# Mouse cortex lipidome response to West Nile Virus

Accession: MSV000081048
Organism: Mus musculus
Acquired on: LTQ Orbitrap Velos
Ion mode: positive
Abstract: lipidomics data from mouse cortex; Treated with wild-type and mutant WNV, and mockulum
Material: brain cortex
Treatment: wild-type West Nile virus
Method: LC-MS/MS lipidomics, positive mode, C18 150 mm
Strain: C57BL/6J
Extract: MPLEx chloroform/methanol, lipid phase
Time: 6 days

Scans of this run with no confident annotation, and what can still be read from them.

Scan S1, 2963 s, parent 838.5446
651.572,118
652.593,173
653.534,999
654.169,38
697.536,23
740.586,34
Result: A weak lead: PS 40:6, C46H78NO10P, [M+H]+. The selected precursor is its M+2 isotope peak. Confidence 0.51.

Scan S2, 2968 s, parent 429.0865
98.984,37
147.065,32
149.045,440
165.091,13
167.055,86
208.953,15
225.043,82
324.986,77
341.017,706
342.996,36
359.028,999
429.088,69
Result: Reads as siloxane background ion. Confidence 0.95.

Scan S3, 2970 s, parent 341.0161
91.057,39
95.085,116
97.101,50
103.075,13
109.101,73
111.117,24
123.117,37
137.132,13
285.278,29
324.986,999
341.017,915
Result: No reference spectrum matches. Formula candidates: C10H15O9P2+, score 0.26. Fragments with one fitting formula: 109.101 C8H13+, 97.101 C7H13+, 95.085 C7H11+.

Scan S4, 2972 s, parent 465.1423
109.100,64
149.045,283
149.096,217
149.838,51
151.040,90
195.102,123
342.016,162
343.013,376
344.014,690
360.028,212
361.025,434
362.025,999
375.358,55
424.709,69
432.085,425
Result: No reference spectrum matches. No confident formula. Fragments with one fitting formula: 149.096 C10H13O+, 109.100 C8H13+.

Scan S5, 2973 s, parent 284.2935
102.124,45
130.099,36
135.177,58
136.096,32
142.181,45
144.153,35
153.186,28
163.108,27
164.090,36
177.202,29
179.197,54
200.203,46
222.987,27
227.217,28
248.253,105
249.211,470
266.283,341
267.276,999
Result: Ion formula probably C18H38NO+.

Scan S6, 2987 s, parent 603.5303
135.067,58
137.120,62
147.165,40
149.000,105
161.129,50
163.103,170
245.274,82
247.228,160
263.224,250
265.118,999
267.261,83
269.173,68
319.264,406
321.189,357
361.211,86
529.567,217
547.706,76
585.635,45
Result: The ion is C39H71O4+. A better scan would help confirm this.

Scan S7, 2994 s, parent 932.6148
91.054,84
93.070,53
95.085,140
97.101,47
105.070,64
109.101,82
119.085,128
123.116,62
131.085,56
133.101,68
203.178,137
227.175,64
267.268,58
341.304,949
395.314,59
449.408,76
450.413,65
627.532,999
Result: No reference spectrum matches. No confident formula. Fragments with one fitting formula: 133.101 C10H13+, 131.085 C10H11+, 123.116 C9H15+, 119.085 C9H11+, 109.101 C8H13+, 105.070 C8H9+, 95.085 C7H11+, 93.070 C7H9+, 91.054 C7H7+.

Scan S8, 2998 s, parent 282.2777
95.085,110 = C7H11+ (C11H25NO lost)
97.101,160 = C7H13+ (C11H23NO lost)
100.075,76 = C5H10NO+ (C13H26 lost)
109.101,86 = C8H13+ (C10H23NO lost)
111.080,58 = C7H11O+ (C11H25N lost)
111.117,115 = C8H15+ (C10H21NO lost)
114.091,120 = C6H12NO+ (C12H24 lost)
121.101,92 = C9H13+ (C9H23NO lost)
123.117,63 = C9H15+ (C9H21NO lost)
128.107,99 = C7H14NO+ (C11H22 lost)
135.116,134 = C10H15+ (C8H21NO lost)
139.111,58 = C9H15O+ (C9H21N lost)
142.122,70 = C8H16NO+ (C10H20 lost)
149.132,120 = C11H17+ (C7H19NO lost)
163.148,75
247.241,387 = C18H31+ (H2O + NH3 lost)
265.252,332 = C18H33O+ (NH3 lost)
282.278,999 = C18H36NO+ precursor
Result: A weak lead: FA 18:1 amide, C18H35NO, [M+H]+. Confidence 0.53.

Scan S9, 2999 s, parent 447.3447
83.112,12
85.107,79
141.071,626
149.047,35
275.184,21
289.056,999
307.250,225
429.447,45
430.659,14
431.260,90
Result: Ion formula probably C28H47O4+. A better scan would help confirm this. Some main peaks are unassigned, so the spectrum may be mixed.

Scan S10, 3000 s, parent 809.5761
98.984,17
104.107,12
125.000,84 = C2H6O4P+
126.003,12
127.004,14
184.073,999 = C5H15NO4P+
185.077,305
186.077,214
187.080,24
Result: A weak lead: PE 40:6, C45H78NO8P, [M+NH4]+. A better scan would help confirm this. Confidence 0.66.

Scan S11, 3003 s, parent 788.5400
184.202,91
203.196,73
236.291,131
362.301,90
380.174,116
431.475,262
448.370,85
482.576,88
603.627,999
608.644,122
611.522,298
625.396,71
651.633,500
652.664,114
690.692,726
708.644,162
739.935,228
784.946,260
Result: Ion formula probably C42H79NO10P+. Some main peaks are unassigned, so the spectrum may be mixed.

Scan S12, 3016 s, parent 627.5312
91.054,325 = C7H7+
93.070,183 = C7H9+
95.085,535 = C7H11+
97.101,180 = C7H13+
105.070,290 = C8H9+
107.085,144 = C8H11+
109.101,292 = C8H13+
117.070,126 = C9H9+
119.085,377 = C9H11+
121.101,131 = C9H13+
123.116,137 = C9H15+
131.085,167 = C10H11+
133.101,250 = C10H13+
147.116,127 = C11H15+
203.179,219 = C15H23+
341.304,999 = C21H41O3+
395.315,90 = C24H43O4+
627.532,244 = C41H71O4+ precursor
Result: Ion formula probably C41H71O4+.

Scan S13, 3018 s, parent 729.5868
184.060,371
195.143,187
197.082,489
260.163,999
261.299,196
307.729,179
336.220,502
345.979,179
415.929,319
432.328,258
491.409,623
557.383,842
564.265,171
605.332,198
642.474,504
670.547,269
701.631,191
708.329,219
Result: Ion formula probably C41H82N2O6P+. A better scan would help confirm this.

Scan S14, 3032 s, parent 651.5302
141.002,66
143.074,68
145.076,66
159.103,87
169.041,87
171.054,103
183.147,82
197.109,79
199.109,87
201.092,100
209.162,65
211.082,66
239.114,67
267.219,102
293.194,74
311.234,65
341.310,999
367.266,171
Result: The ion is C43H71O4+. A better scan would help confirm this. Some main peaks are unassigned, so the spectrum may be mixed.

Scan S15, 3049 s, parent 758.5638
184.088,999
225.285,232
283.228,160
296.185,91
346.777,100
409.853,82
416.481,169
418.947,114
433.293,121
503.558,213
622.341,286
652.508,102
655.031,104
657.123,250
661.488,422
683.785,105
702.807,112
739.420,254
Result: Ion formula probably C42H81NO8P+.

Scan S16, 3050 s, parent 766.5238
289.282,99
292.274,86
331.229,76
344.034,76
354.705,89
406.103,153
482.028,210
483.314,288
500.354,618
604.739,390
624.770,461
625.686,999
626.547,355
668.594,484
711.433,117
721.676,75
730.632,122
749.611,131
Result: Ion formula probably C43H75NO8P+. The selected precursor is its M+2 isotope peak.

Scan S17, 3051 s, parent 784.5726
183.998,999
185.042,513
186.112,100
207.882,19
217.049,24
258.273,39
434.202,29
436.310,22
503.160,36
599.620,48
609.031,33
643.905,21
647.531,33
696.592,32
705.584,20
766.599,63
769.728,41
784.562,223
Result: Ion formula probably C44H81NO8P+. The selected precursor is its M+2 isotope peak.

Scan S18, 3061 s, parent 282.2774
95.085,106 = C7H11+ (C11H25NO lost)
97.101,159 = C7H13+ (C11H23NO lost)
100.076,69 = C5H10NO+ (C13H26 lost)
109.101,90 = C8H13+ (C10H23NO lost)
111.080,58 = C7H11O+ (C11H25N lost)
111.117,120 = C8H15+ (C10H21NO lost)
114.091,127 = C6H12NO+ (C12H24 lost)
121.101,87 = C9H13+ (C9H23NO lost)
123.117,57 = C9H15+ (C9H21NO lost)
125.096,59 = C8H13O+ (C10H23N lost)
128.107,100 = C7H14NO+ (C11H22 lost)
135.117,135 = C10H15+ (C8H21NO lost)
142.122,71 = C8H16NO+ (C10H20 lost)
149.132,117 = C11H17+ (C7H19NO lost)
163.148,80
247.241,387 = C18H31+ (H2O + NH3 lost)
265.252,337 = C18H33O+ (NH3 lost)
282.279,999 = C18H36NO+ precursor
Result: A weak lead: FA 18:1 amide, C18H35NO, [M+H]+. Confidence 0.50.

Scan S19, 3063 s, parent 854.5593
95.085,12
146.981,444 = C2H5NaO4P+
184.073,32
265.251,13
467.252,25
513.237,36
649.518,174
671.500,999
795.491,117 = C45H73NaO8P+ (C3H9N lost)
854.565,19 = C48H82NNaO8P+ precursor
Result: Ion C48H82NNaO8P+, likely [M+Na]+ of C48H82NO8P; structure open. Likely class: Glycerophospholipids. Confidence 0.87.

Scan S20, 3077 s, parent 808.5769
184.027,999 = C8H9O3P+•
186.054,25
209.784,25
327.033,29
415.324,39
478.488,60
525.331,23
572.362,33
623.506,30
625.615,68
667.677,146
684.818,24
692.555,50
710.626,50
721.713,30
748.637,69
749.557,160
790.423,24
Result: Ion formula probably C46H83NO8P+. A better scan would help confirm this. Confidence 0.62.

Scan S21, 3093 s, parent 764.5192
333.038,50
337.232,61
360.191,43 = C17H31NO5P+
407.933,75
453.972,81
483.783,49
503.440,137
561.387,40
584.269,100
623.532,999
627.604,58
631.490,153
664.098,54
666.560,154
677.583,49
707.375,205
744.521,39
761.005,52
Result: Ion formula probably C43H75NO8P+. Likely class: Glycerophospholipids. Confidence 0.74.

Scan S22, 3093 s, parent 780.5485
146.981,675 = C2H5NaO4P+
264.268,18
441.237,19
465.237,26
575.502,322
597.484,999
721.476,556 = C39H71NaO8P+ (C3H9N lost)
780.549,333 = C42H80NNaO8P+ precursor
Result: Ion C42H80NNaO8P+, likely [M+Na]+ of C42H80NO8P; structure open. Likely class: Glycerophospholipids. Confidence 0.83.

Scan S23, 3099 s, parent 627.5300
91.054,210 = C7H7+
93.070,169 = C7H9+
95.085,411 = C7H11+
97.101,125 = C7H13+
105.070,179 = C8H9+
107.085,97 = C8H11+
109.101,257 = C8H13+
117.069,95 = C9H9+
119.085,275 = C9H11+
121.101,106 = C9H13+
123.116,111 = C9H15+
131.085,90 = C10H11+
133.101,189 = C10H13+
147.117,88 = C11H15+
203.179,185 = C15H23+
341.304,999 = C21H41O3+
395.315,105 = C24H43O4+
627.533,342 = C41H71O4+ precursor
Result: Ion formula probably C41H71O4+.

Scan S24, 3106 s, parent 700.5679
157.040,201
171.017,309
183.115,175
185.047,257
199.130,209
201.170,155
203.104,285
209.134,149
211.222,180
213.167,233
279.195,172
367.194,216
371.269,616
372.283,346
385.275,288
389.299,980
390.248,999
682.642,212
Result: The ion is C40H78NO8+. A better scan would help confirm this.

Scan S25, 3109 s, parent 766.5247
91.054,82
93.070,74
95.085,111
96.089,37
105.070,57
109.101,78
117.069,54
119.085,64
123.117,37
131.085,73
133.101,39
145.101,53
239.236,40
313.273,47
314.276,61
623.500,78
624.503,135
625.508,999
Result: Ion formula probably C43H75NO8P+. The selected precursor is its M+2 isotope peak. Confidence 0.54.
